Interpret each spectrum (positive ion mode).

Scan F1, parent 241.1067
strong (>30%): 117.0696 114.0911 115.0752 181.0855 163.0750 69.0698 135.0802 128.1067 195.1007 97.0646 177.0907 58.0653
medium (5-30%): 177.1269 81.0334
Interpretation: Neutral losses: CH2O2 to 195.1007, C2H4O2 to 181.0855, CH2O2 + H2O to 177.0907. Fragments with one fitting formula: 135.0802 C9H11O+, 117.0696 C9H9+, 115.0752 C6H11O2+, 97.0646 C6H9O+, 81.0334 C5H5O+, 69.0698 C5H9+, 58.0653 C3H8N+. RT = 160 s

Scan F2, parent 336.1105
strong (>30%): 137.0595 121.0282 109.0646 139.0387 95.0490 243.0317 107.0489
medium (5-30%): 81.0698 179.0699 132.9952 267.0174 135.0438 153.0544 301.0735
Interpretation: Probably not a sample metabolite as such: calcium adduct ion, CaC15H22NO5+. RT = 152 s

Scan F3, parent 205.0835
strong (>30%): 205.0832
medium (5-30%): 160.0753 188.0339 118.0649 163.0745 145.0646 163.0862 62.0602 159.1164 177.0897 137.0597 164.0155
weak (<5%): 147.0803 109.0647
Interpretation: Ion formula probably C10H14NaO3+. This scan alone may not settle the call. RT = 152 s

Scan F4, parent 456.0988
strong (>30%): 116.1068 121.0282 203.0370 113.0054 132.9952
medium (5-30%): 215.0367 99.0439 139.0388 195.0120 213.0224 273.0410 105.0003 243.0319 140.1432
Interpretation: Fragments with one fitting formula: 140.1432 C9H18N+, 139.0388 C7H7O3+, 116.1068 C6H14NO+, 99.0439 C5H7O2+. RT = 154 s

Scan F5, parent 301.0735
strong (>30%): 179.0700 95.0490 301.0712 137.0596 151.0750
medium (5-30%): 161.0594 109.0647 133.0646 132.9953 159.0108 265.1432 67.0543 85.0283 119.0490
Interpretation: Fragments with one fitting formula: 137.0596 C8H9O2+, 109.0647 C7H9O+, 95.0490 C6H7O+, 85.0283 C4H5O2+, 67.0543 C5H7+. RT = 152 s

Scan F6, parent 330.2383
strong (>30%): 114.0912 [C6H12NO+] 142.0861 [C7H12NO2+] 227.1750 [C12H23N2O2+]
medium (5-30%): 86.0963 [C5H12N+] 116.1068 [C6H14NO+] 173.0706 [C10H9N2O+]
weak (<5%): 185.1649 [C10H21N2O+]
Interpretation: Likely formula C16H31N3O4 ([M+H]+, ion C16H32N3O4+). RT = 151 s.
Ranked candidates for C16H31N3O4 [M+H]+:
  Leu-Val-Val, CC(C)CC(N)C(=O)NC(C(=O)NC(C(=O)O)C(C)C)C(C)C, p=0.06
  Ile-Val-Val, CCC(C)C(N)C(=O)NC(C(=O)NC(C(=O)O)C(C)C)C(C)C, p=0.05
  something else, p=0.89

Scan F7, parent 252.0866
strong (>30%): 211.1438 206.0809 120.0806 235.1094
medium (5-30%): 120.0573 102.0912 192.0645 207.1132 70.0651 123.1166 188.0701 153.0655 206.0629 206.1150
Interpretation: Ion formula probably C12H14NO5+. RT = 161 s

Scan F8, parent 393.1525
strong (>30%): 197.0806 [C10H13O4+] 216.0877 300.1085
medium (5-30%): 149.0231 [C8H5O3+] 150.0265 137.0595 [C8H9O2+] 198.1122 227.0224 393.1491 [precursor] 240.0875 95.0490 [C6H7O+] 242.9942 198.0840 120.0806
Interpretation: Ion formula probably C20H25O8+. This scan alone may not settle the call. RT = 156 s

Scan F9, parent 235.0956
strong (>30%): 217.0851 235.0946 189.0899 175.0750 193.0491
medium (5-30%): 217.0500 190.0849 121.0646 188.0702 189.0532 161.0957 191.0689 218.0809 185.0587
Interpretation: Neutral losses: H2O to 217.0851, C3H6 to 193.0491, CH2O2 to 189.0899, C2H4O2 to 175.0750. Fragments with one fitting formula: 121.0646 C8H9O+. RT = 155 s

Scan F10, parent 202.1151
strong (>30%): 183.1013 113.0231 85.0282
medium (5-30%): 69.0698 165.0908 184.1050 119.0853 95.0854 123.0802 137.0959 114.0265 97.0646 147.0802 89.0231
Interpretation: Likely formula C10H16O4 ([M+H]+, ion C10H17O4+). What was isolated is the M+1 isotope of that ion. RT = 153 s

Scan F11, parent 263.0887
strong (>30%): 263.0885 [precursor]
medium (5-30%): 223.0937
weak (<5%): 81.0698 [C6H9+] 95.0853 [C7H11+] 245.2259 67.0542 [C5H7+] 159.0634 [C5H12NaO4+] 245.0785 [C12H14NaO4+ loss of H2O] 109.1010 [C8H13+] 221.0789 [C10H14NaO4+ loss of C2H2O] 133.1009 [C10H13+] 124.0392 121.1012 [C9H13+] 95.0490 [C6H7O+]
Interpretation: Ion formula probably C12H16NaO5+. RT = 159 s

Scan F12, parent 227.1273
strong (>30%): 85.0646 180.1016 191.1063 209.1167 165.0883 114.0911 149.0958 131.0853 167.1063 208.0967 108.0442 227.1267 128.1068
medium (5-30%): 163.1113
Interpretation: Neutral losses: H2O to 209.1167, 2 H2O to 191.1063, C2H4O2 to 167.1063, CH2O2 + H2O to 163.1113. Fragments with one fitting formula: 163.1113 C11H15O+, 149.0958 C10H13O+, 85.0646 C5H9O+. RT = 161 s

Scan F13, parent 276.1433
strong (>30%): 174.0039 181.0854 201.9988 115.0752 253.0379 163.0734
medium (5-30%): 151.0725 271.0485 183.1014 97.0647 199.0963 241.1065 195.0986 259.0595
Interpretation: Likely formula C12H18O6 ([M+NH4]+, ion C12H22NO6+). Some main peaks are unassigned, so the spectrum may be mixed. RT = 159 s

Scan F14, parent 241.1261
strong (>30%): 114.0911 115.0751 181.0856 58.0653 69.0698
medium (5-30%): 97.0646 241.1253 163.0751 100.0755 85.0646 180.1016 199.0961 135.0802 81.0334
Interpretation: Likely formula C12H17NO4 ([M+H]+, ion C12H18NO4+). What was isolated is the M+1 isotope of that ion. RT = 151 s

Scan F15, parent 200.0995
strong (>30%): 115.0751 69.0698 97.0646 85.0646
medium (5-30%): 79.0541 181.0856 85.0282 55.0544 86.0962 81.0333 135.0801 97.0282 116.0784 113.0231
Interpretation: Not annotated. RT = 160 s

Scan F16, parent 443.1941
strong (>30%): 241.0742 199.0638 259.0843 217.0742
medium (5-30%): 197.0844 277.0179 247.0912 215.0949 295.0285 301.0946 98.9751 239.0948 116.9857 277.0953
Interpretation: Likely metal adduct ion. RT = 158 s

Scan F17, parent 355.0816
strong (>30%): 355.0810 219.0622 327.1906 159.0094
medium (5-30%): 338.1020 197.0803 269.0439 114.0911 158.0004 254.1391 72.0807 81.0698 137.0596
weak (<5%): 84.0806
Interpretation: Fragments with one fitting formula: 137.0596 C8H9O2+, 114.0911 C6H12NO+, 84.0806 C5H10N+, 81.0698 C6H9+, 72.0807 C4H10N+. RT = 157 s

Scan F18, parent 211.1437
strong (>30%): 211.1438 [precursor] 70.0651 [C4H8N+]
medium (5-30%): 183.1489 [C10H19N2O+ loss of CO] 86.0963 [C5H12N+] 57.0701 [C4H9+] 151.0864 [C8H11N2O+ loss of C3H8O]
weak (<5%): 114.0912 [C6H12NO+ loss of C5H7NO] 165.0543 165.0195 155.1540 [C9H19N2+ loss of C2O2] 138.1275 [C9H16N+ loss of C2H3NO2] 193.0142 170.0809 194.1169 [C11H16NO2+ loss of NH3]
Interpretation: [M+H]+ of C11H18N2O2; a weak lead is Cyclo(proline-leucine), CC(C)CC1NC(=O)C2CCCN2C1=O or something close to it. Class: Carboxylic acids and derivatives. RT = 155 s.
Ranked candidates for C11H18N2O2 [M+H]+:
  Cyclo(proline-leucine), CC(C)CC1NC(=O)C2CCCN2C1=O, p=0.63
  CC(C)CC1C(=O)NC2CCCN2C1=O, p=0.08
  something else, p=0.29

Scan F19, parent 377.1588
strong (>30%): 179.0699 [C10H11O3+] 161.0594 [C10H9O2+] 69.0699 [C5H9+] 220.0704 95.0489 [C6H7O+] 179.9849 97.0646 [C6H9O+]
medium (5-30%): 181.0853 [C10H13O3+] 74.0599 119.0489 [C8H7O+] 197.0801 [C10H13O4+] 79.0541 [C6H7+] 133.0646 [C9H9O+] 105.0698 [C8H9+]
Interpretation: Ion formula probably C20H25O7+. RT = 156 s

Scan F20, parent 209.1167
strong (>30%): 131.0853 [C10H11+ loss of C2H6O3] 149.0958 [C10H13O+ loss of C2H4O2] 209.1156 [precursor] 164.0161 192.0110 191.1059 [C12H15O2+ loss of H2O] 145.1009 [C11H13+ loss of CH2O2 + H2O] 163.1113 [C11H15O+ loss of CH2O2] 107.0853 [C8H11+] 121.0646 [C8H9O+ loss of C4H8O2]
medium (5-30%): 121.1009 [C9H13+ loss of C3H4O3] 71.0491 [C4H7O+] 93.0697 [C7H9+] 79.0541 [C6H7+]
Interpretation: [M+H-H2O]+ of C12H18O4; a weak lead is 12-hydroxyjasmonic acid, O=C(O)CC1CCC(=O)C1CC=CCCO or something close to it. RT = 157 s.
Ranked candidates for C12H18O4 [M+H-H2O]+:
  12-hydroxyjasmonic acid, O=C(O)CC1CCC(=O)C1CC=CCCO, p=0.22
  4'-hydroxyjasmonic acid, CC(O)C=CCC1C(=O)CCC1CC(=O)O, p=0.06
  something else, p=0.72

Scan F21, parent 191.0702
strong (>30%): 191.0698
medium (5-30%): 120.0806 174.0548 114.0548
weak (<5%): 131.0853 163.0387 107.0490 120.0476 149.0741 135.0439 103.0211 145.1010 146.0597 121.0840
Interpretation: Neutral losses: C2H4 to 163.0387. Fragments with one fitting formula: 131.0853 C10H11+, 114.0548 C5H8NO2+, 107.0490 C7H7O+. RT = 154 s

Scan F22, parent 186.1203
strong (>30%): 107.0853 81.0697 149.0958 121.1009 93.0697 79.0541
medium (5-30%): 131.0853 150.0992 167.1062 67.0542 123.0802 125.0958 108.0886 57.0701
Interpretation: Composition C10H17O3+; not identified further. What was isolated is the M+1 isotope of that ion. RT = 157 s

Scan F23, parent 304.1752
strong (>30%): 113.0595 [C6H9O2+] 120.0806 [C8H10N+] 162.0910 [C10H12NO+]
medium (5-30%): 163.0726 225.1091 181.0833 190.0860 [C11H12NO2+] 206.0422 177.0542
weak (<5%): 208.0574 104.0705 [C4H10NO2+] 195.0987 72.0808 [C4H10N+] 69.0334 [C4H5O+]
Interpretation: Ion formula probably C14H26NO6+. RT = 153 s.
Ranked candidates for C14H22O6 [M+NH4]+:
  C=C(C)C(=O)OCCOCCOCCOC(=O)C(=C)C, p=0.30
  something else, p=0.70

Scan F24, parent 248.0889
strong (>30%): 248.0890 [precursor]
medium (5-30%): 106.0861 [C4H12NO2+]
weak (<5%): 118.0861 [C5H12NO2+] 230.0791 [C11H13NNaO3+ loss of H2O] 202.0860 86.0962 [C5H12N+] 231.1000 213.0575 62.9819 208.0946 220.0959 161.0594 [C10H9O2+ loss of CH6NNaO2] 160.0752 [C10H10NO+ loss of CH5NaO3] 81.0698 [C6H9+]
Interpretation: Ion formula probably C11H15NNaO4+. RT = 161 s

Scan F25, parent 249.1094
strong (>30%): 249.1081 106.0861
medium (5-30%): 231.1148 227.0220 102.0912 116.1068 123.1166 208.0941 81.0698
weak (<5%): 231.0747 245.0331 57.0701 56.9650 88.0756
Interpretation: Composition C12H18NaO4+; not identified further. This ion alone may not settle the call. RT = 158 s

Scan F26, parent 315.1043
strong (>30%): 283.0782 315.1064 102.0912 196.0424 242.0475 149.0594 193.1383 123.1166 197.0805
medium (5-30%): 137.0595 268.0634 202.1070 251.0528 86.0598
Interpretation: Ion formula probably C12H20NaO8+. The call may need more than this one scan. RT = 159 s

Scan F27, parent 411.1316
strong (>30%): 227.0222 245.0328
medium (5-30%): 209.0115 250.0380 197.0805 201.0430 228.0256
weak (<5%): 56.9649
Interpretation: Not annotated. RT = 156 s

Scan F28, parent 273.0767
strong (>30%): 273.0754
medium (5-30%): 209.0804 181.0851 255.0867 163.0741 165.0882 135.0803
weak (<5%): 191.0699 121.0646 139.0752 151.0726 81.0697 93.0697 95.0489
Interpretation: Ion formula probably C15H13O5+. RT = 154 s

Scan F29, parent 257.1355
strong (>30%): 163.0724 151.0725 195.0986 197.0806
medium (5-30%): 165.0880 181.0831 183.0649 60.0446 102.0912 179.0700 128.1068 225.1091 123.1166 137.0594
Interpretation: Fragments with one fitting formula: 128.1068 C7H14NO+, 102.0912 C5H12NO+, 60.0446 C2H6NO+. RT = 157 s

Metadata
Species: Alternaria
MS platform: Q Exactive
Sample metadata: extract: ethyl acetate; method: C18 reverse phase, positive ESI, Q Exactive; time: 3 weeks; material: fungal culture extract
Data set: Chemical and Genetic Fungal Diversity
Tags: LCMS, ALTERNARIA
MassIVE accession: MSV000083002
